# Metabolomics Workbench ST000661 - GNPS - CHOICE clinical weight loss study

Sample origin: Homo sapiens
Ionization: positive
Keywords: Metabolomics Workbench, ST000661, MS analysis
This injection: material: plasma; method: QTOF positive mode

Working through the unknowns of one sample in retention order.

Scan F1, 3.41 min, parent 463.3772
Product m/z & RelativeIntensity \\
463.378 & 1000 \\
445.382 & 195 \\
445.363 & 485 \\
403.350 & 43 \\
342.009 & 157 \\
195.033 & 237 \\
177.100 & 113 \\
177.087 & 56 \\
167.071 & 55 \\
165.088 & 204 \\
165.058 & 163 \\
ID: The ion is C29H51O4+. A better scan would help confirm this.

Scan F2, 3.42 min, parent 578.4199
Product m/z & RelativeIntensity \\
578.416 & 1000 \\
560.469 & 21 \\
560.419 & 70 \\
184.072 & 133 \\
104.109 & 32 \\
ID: The ion is C30H61NO7P+. A better scan would help confirm this.

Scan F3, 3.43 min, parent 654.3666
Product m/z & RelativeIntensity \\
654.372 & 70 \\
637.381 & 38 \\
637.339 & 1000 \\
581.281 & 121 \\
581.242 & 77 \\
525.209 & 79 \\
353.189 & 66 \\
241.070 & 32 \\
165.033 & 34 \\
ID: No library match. Tentative formulas, best first: C34H56NO9S+ (score 0.60, explains 75%). The first would be C34H52O9S as [M+NH4]+. Under C34H56NO9S+: fragment formulas: 637.339 C34H53O9S+, 581.281 C30H45O9S+, 353.189 C26H25O+. Precursor loses NH3 to 637.339.

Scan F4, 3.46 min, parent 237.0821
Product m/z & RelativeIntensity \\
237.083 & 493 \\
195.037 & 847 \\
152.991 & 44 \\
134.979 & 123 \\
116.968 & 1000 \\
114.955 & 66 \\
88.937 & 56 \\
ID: Reads as calcium adduct ion (CaC8H21O3S+). (p = 0.93)

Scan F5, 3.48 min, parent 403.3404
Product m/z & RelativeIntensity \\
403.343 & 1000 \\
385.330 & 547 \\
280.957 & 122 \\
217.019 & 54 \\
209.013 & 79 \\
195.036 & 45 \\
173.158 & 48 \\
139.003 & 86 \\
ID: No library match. Tentative formulas, best first: C23H47O5+ (score 0.90, explains 44%). The first would be C23H46O5 as [M+H]+. Precursor loses H2O to 385.330.

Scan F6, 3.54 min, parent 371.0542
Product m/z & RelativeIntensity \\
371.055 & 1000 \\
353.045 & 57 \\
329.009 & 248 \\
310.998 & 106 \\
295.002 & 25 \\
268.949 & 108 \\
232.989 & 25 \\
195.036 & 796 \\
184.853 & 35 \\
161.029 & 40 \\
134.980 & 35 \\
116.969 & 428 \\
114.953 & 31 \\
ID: Reads as metal adduct ion. (p = 0.78)

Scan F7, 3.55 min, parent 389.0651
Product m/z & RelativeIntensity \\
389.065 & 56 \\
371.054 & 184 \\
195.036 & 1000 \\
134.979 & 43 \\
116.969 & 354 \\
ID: The ion at 195.036 would be the monomer if this is a proton-bound dimer. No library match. No formula scored well. Precursor loses H2O to 371.054.

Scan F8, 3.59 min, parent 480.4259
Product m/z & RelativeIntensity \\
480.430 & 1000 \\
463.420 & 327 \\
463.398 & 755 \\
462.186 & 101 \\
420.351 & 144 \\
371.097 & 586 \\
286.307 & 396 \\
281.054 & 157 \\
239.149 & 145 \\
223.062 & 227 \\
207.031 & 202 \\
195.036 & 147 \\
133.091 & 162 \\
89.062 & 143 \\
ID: Tentative composition C26H58NO6+. A better scan would help confirm this.
